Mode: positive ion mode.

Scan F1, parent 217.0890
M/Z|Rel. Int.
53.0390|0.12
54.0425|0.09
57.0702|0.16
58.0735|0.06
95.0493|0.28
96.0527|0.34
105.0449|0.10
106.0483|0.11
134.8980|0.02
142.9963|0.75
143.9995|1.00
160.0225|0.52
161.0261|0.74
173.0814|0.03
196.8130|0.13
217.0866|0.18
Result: Likely magnesium adduct ion: MgC4H16N3O4Na+. RT = 113 s CE 30.

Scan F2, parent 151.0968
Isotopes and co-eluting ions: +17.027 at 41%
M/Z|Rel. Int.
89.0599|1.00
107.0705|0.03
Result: Ion C6H15O4+, likely [M+H]+ of C6H14O4; structure open. RT = 114 s CE 30.
Structure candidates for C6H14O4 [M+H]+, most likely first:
  Triethylene glycol, OCCOCCOCCO (0.41)
  something else (0.59)

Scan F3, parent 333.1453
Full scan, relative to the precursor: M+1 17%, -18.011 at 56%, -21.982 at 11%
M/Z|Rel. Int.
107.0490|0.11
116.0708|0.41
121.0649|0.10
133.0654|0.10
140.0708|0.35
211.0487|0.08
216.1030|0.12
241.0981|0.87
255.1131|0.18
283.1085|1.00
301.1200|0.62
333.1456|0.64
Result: Assigned ions: 283.1085 C16H15N2O3+, 241.0981 C14H13N2O2+. Tentative composition C17H21N2O5+. RT = 114 s CE 30.

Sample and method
Source: Homo sapiens
Acquired on: Thermo Q Exactive Plus Orbitrap
Material: jejunum lumen supernatant
Time: time point 13
Method: HILIC, positive mode
Run details: factor: Time point 13
Study: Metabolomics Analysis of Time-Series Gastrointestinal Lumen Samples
